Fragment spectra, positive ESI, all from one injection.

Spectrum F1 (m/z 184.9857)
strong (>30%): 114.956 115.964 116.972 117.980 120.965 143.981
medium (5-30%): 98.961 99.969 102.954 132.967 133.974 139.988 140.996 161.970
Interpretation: Reads as inorganic or metal-containing ion. Retention 654 s.

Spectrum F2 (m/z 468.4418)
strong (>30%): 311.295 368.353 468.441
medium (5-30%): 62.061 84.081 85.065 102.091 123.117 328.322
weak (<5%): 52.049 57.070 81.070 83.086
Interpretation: [M+H]+ of C29H57NO3; probably CCCCCCCCCCCCCCCCCC(=O)OCCN1C(C)(C)CC(O)CC1(C)C or a near isomer. Likely class: Fatty Acyls. Retention 655 s.
Structure candidates for C29H57NO3 [M+H]+, most likely first: 72% CCCCCCCCCCCCCCCCCC(=O)OCCN1C(C)(C)CC(O)CC1(C)C; 28% other
Peak formulas, by exact mass: 57.070: C4H9+; 62.061: C2H8NO+; 81.070: C6H9+; 83.086: C6H11+; 84.081: C5H10N+; 85.065: C5H9O+; 102.091: C5H12NO+; 123.117: C9H15+; 311.295: C20H39O2+ loss of C9H19NO; 328.322: C20H42NO2+ loss of C9H16O; 368.353: C23H46NO2+ loss of C6H12O; 468.441: C29H58NO3+ (precursor)

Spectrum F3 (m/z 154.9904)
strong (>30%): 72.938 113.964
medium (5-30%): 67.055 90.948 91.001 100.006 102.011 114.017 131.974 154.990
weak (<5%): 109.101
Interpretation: Probably not a sample metabolite as such: iron adduct ion, FeC4H7N2O+. Retention 658 s.

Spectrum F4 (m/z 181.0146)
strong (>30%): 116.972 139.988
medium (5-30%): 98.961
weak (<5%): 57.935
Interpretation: Reads as inorganic or metal-containing ion. Retention 662 s.

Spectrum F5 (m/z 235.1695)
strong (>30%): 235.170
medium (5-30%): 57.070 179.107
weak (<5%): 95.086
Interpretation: Likely 3,5-Ditert-butyl-4-hydroxybenzaldehyde, CC(C)(C)c1cc(C=O)cc(C(C)(C)C)c1O (C15H22O2, [M+H]+). Retention 663 s.
Structure candidates for C15H22O2 [M+H]+, most likely first: 88% 3,5-Ditert-butyl-4-hydroxybenzaldehyde, CC(C)(C)c1cc(C=O)cc(C(C)(C)C)c1O; 6% 3,5-Di-tert-butylsalicylaldehyde, CC(C)(C)c1cc(C=O)c(O)c(C(C)(C)C)c1; 6% other
Peak formulas, by exact mass: 57.070: C4H9+ from *C(C)(C)C; 95.086: C7H11+ loss of C8H12O2; 179.107: C11H15O2+ from *c1cc(C=O)cc(C(C)(C)C)c1O; 235.170: C15H23O2+ (precursor)

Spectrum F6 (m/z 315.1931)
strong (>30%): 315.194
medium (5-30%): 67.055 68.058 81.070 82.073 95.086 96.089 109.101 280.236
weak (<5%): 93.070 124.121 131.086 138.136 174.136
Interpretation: Ion C18H28NaO3+, likely [M+Na]+ of C18H28O3; structure open. A better scan would help confirm this. Retention 663 s.
Peak formulas, by exact mass: 67.055: C5H7+; 81.070: C6H9+; 93.070: C7H9+; 95.086: C7H11+; 109.101: C8H13+; 131.086: C10H11+ loss of C8H17NaO3; 315.194: C18H28NaO3+ (precursor)

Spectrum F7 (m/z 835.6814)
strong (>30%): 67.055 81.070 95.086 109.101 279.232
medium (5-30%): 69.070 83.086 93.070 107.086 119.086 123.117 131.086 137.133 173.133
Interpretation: By mass alone: 173.133 C13H17+, 137.133 C10H17+, 131.086 C10H11+, 123.117 C9H15+, 119.086 C9H11+, 109.101 C8H13+, 107.086 C8H11+, 95.086 C7H11+, 93.070 C7H9+, 83.086 C6H11+, 81.070 C6H9+, 69.070 C5H9+, 67.055 C5H7+. Retention 664 s.

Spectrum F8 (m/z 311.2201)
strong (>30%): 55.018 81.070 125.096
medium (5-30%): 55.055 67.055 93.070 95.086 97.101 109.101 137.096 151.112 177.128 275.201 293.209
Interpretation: Losses from the precursor: H2O to 293.209. By mass alone: 151.112 C10H15O+, 137.096 C9H13O+, 125.096 C8H13O+, 109.101 C8H13+, 97.101 C7H13+, 95.086 C7H11+, 93.070 C7H9+, 81.070 C6H9+, 67.055 C5H7+, 55.055 C4H7+, 55.018 C3H3O+. Retention 665 s.

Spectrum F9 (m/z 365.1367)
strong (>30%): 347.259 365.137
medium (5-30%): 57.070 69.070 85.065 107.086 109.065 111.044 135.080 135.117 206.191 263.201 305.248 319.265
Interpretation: Best ion formula, uncertain: C20H22NaO5+. The call may need more than this one scan. Retention 671 s.

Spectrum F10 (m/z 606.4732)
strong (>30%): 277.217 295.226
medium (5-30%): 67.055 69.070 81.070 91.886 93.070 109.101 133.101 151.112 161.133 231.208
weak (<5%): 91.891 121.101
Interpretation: Tentatively the lipid FA 18:3;O (C18H30O3, [2M+NH4]+). Another ion of the same compound would help confirm this. Retention 674 s.
Peak formulas, by exact mass: 67.055: C5H7+; 69.070: C5H9+; 81.070: C6H9+; 93.070: C7H9+; 109.101: C8H13+; 121.101: C9H13+; 133.101: C10H13+; 151.112: C10H15O+; 161.133: C12H17+; 277.217: C18H29O2+; 295.226: C18H31O3+

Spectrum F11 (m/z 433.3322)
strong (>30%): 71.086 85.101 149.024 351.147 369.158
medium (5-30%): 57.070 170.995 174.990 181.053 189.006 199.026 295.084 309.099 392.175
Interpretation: The ion is C27H45O4+. Some main peaks are unassigned, so the spectrum may be mixed. Retention 675 s.

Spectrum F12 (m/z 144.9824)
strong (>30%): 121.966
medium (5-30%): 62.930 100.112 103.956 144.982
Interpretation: Reads as inorganic or metal-containing ion. Retention 678 s.

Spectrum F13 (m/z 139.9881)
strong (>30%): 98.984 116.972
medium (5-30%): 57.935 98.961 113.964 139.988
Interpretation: Reads as inorganic or metal-containing ion. A better scan would help confirm this. Retention 679 s.

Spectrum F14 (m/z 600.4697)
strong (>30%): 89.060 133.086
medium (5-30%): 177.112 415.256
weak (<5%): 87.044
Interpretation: [M+NH4]+ of C30H62O10; probably Polidocanol, CCCCCCCCCCCCOCCOCCOCCOCCOCCOCCOCCOCCOCCO or a near isomer. Retention 684 s.
Structure candidates for C30H62O10 [M+NH4]+, most likely first: 87% Polidocanol, CCCCCCCCCCCCOCCOCCOCCOCCOCCOCCOCCOCCOCCO; 13% other
Peak formulas, by exact mass: 87.044: C4H7O2+; 89.060: C4H9O2+; 133.086: C6H13O3+; 177.112: C8H17O4+; 415.256: C18H39O10+ loss of C12H27N

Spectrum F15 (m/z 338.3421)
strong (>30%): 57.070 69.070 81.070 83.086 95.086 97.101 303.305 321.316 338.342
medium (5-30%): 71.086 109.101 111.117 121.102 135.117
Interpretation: Ion C22H44NO+, likely [M+H]+ of C22H43NO; structure open. Likely class: Fatty Acyls. Retention 684 s.
Peak formulas, by exact mass: 57.070: C4H9+; 69.070: C5H9+; 71.086: C5H11+; 81.070: C6H9+; 83.086: C6H11+; 95.086: C7H11+; 97.101: C7H13+; 109.101: C8H13+; 111.117: C8H15+; 121.102: C9H13+; 135.117: C10H15+; 303.305: C22H39+ loss of H2O + NH3; 321.316: C22H41O+ loss of NH3; 338.342: C22H44NO+ (precursor)

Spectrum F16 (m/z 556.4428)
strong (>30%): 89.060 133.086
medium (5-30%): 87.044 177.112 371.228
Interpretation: [M+NH4]+ of C28H58O9; probably Octaethylene glycol monododecyl ether, CCCCCCCCCCCCOCCOCCOCCOCCOCCOCCOCCOCCO or a near isomer. Likely class: Organooxygen compounds. Retention 685 s.
Structure candidates for C28H58O9 [M+NH4]+, most likely first: 74% Octaethylene glycol monododecyl ether, CCCCCCCCCCCCOCCOCCOCCOCCOCCOCCOCCOCCO; 26% other
Peak formulas, by exact mass: 87.044: C4H7O2+; 89.060: C4H9O2+; 133.086: C6H13O3+; 177.112: C8H17O4+; 371.228: C16H35O9+ loss of C12H27N

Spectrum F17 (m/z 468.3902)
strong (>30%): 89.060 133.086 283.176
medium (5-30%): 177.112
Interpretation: Ion C24H54NO7+, likely [M+NH4]+ of C24H50O7; structure open. Likely class: Organooxygen compounds. Retention 687 s.
Structure candidates for C24H50O7 [M+NH4]+, most likely first: 38% Hexaethylene glycol monododecyl ether, CCCCCCCCCCCCOCCOCCOCCOCCOCCOCCO; 5% CCCCCCCCCCC(C)OCCOCCOCCOCCOCCOCCO (in silico); 57% other
Peak formulas, by exact mass: 283.176: C12H27O7+ loss of C12H27N

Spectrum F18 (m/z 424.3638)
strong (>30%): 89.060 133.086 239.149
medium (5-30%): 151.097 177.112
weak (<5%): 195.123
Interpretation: [M+NH4]+ of C22H46O6; probably Laureth-5, CCCCCCCCCCCCOCCOCCOCCOCCOCCO or a near isomer. Likely class: Organooxygen compounds. Retention 687 s.
Structure candidates for C22H46O6 [M+NH4]+, most likely first: 49% Laureth-5, CCCCCCCCCCCCOCCOCCOCCOCCOCCO; 17% CCCCCCCCCCC(C)OCCOCCOCCOCCOCCO; 9% CCCCCCCCCC(CC)OCCOCCOCCOCCOCCO; 4% CCCCCCCC(CCCC)OCCOCCOCCOCCOCCO; 21% other
Peak formulas, by exact mass: 151.097: C6H15O4+; 195.123: C8H19O5+; 239.149: C10H23O6+ loss of C12H27N

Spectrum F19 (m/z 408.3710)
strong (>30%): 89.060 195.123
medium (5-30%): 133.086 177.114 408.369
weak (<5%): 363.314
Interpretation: Ion C22H50NO5+, likely [M+NH4]+ of C22H46O5; structure open. Likely class: Organooxygen compounds. Retention 688 s.
Structure candidates for C22H46O5 [M+NH4]+, most likely first: 30% 2-[2-[2-(2-tetradecoxyethoxy)ethoxy]ethoxy]ethanol, CCCCCCCCCCCCCCOCCOCCOCCOCCO; 3% CCCCCCCCCCCCC(C)OCCOCCOCCOCCO (in silico); 67% other
Peak formulas, by exact mass: 195.123: C8H19O5+; 408.369: C22H50NO5+ (precursor)

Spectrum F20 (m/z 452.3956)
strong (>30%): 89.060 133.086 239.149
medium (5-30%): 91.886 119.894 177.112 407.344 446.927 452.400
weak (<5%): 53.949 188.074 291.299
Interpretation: [M+NH4]+ of C24H50O6; probably CCCCCCCCCCCCCCOCCOCCOCCOCCOCCO or a near isomer. Retention 688 s.
Structure candidates for C24H50O6 [M+NH4]+, most likely first: 73% CCCCCCCCCCCCCCOCCOCCOCCOCCOCCO; 27% other
Peak formulas, by exact mass: 239.149: C10H23O6+; 452.400: C24H54NO6+ (precursor)

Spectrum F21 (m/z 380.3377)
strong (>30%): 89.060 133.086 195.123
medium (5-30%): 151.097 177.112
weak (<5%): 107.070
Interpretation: [M+NH4]+ of C20H42O5; a weak lead is 3,6,9,12-Tetraoxatetracosan-1-ol, CCCCCCCCCCCCOCCOCCOCCOCCO or something close to it. Likely class: Organooxygen compounds. Retention 689 s.
Structure candidates for C20H42O5 [M+NH4]+, most likely first: 69% 3,6,9,12-Tetraoxatetracosan-1-ol, CCCCCCCCCCCCOCCOCCOCCOCCO; 9% 2-[2-[2-(2-dodecan-2-yloxyethoxy)ethoxy]ethoxy]ethanol, CCCCCCCCCCC(C)OCCOCCOCCOCCO; 6% 2-[2-[2-(2-dodecan-3-yloxyethoxy)ethoxy]ethoxy]ethanol, CCCCCCCCCC(CC)OCCOCCOCCOCCO; 16% other
Peak formulas, by exact mass: 107.070: C4H11O3+; 151.097: C6H15O4+; 195.123: C8H19O5+ loss of C12H27N

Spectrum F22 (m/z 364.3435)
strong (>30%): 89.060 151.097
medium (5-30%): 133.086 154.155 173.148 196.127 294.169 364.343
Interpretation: Ion C20H46NO4+, likely [M+NH4]+ of C20H42O4; structure open. Likely class: Organooxygen compounds. Retention 689 s.
Structure candidates for C20H42O4 [M+NH4]+, most likely first: 51% 2-[2-(2-tetradecoxyethoxy)ethoxy]ethanol, CCCCCCCCCCCCCCOCCOCCOCCO; 5% 2-[2-(2-tetradecan-2-yloxyethoxy)ethoxy]ethanol, CCCCCCCCCCCCC(C)OCCOCCOCCO; 44% other
Peak formulas, by exact mass: 151.097: C6H15O4+; 364.343: C20H46NO4+ (precursor)

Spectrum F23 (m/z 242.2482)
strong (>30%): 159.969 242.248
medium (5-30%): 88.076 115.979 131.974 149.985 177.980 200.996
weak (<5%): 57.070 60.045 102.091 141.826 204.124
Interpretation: Best ion formula, uncertain: C15H32NO+. The call may need more than this one scan. Some main peaks are unassigned, so the spectrum may be mixed. Retention 693 s.

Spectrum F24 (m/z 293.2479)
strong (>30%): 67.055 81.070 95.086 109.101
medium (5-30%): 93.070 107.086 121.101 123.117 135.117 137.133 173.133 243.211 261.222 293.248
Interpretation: Tentatively the lipid FA 18:3 methyl ester (C19H32O2, [M+H]+). Retention 694 s.
Peak formulas, by exact mass: 67.055: C5H7+; 81.070: C6H9+; 93.070: C7H9+; 95.086: C7H11+ loss of C12H22O2; 107.086: C8H11+ loss of C11H22O2; 109.101: C8H13+ loss of C11H20O2; 121.101: C9H13+ loss of C10H20O2; 123.117: C9H15+ loss of C10H18O2; 135.117: C10H15+ loss of C9H18O2; 137.133: C10H17+ loss of C9H16O2; 243.211: C18H27+ loss of CH6O2; 261.222: C18H29O+ loss of CH4O; 293.248: C19H33O2+ (precursor)

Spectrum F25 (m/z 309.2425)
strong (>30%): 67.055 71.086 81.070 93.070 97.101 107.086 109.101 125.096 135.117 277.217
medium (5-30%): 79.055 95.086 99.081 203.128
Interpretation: Tentatively the lipid FA 18:3;O methyl ester (C19H32O3, [M+H]+). Retention 696 s.
Peak formulas, by exact mass: 67.055: C5H7+; 71.086: C5H11+; 79.055: C6H7+; 81.070: C6H9+; 93.070: C7H9+; 95.086: C7H11+; 97.101: C7H13+; 99.081: C6H11O+; 107.086: C8H11+; 109.101: C8H13+; 125.096: C8H13O+ loss of C11H20O2; 135.117: C10H15+ loss of C9H18O3; 277.217: C18H29O2+ loss of CH4O

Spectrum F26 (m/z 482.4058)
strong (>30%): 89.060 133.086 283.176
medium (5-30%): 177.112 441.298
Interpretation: Ion C25H56NO7+, likely [M+NH4]+ of C25H52O7; structure open. Likely class: Organooxygen compounds. Retention 699 s.
Structure candidates for C25H52O7 [M+NH4]+, most likely first: 27% CCCCCCCCCCCCCOCCOCCOCCOCCOCCOCCO; 8% CCCCCCCCCCCC(C)OCCOCCOCCOCCOCCOCCO (in silico); 65% other
Peak formulas, by exact mass: 283.176: C12H27O7+ loss of C13H29N

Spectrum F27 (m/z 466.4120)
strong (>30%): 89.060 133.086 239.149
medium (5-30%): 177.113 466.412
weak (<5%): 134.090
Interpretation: Ion C25H56NO6+, likely [M+NH4]+ of C25H52O6; structure open. Retention 700 s.
Structure candidates for C25H52O6 [M+NH4]+, most likely first: 29% CCCCCCCCCCCCCCCOCCOCCOCCOCCOCCO; 6% CCCCCCCCCCCCCC(C)OCCOCCOCCOCCOCCO (in silico); 65% other
Peak formulas, by exact mass: 239.149: C10H23O6+; 466.412: C25H56NO6+ (precursor)

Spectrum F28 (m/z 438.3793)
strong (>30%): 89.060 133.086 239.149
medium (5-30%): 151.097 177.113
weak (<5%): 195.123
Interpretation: Ion C23H52NO6+, likely [M+NH4]+ of C23H48O6; structure open. Likely class: Organooxygen compounds. Retention 701 s.
Structure candidates for C23H48O6 [M+NH4]+, most likely first: 20% 2-[2-[2-[2-(2-tridecoxyethoxy)ethoxy]ethoxy]ethoxy]ethanol, CCCCCCCCCCCCCOCCOCCOCCOCCOCCO; 11% CCCCCCCCCCCC(C)OCCOCCOCCOCCOCCO (in silico); 69% other
Peak formulas, by exact mass: 151.097: C6H15O4+; 195.123: C8H19O5+; 239.149: C10H23O6+ loss of C13H29N

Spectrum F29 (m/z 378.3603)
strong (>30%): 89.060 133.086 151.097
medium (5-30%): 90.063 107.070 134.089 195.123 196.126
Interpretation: Best ion formula, uncertain: C21H48NO4+. Retention 702 s.
Structure candidates for C21H44O4 [M+NH4]+, most likely first: 47% 2-[2-(2-pentadecoxyethoxy)ethoxy]ethanol, CCCCCCCCCCCCCCCOCCOCCOCCO; 53% other
Peak formulas, by exact mass: 107.070: C4H11O3+; 151.097: C6H15O4+

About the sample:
Instrument: Q Exactive
Method: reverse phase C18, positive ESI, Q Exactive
Extract: methanol-water 1:1
Material: Tomato
Study: Burger ingredients common human diet
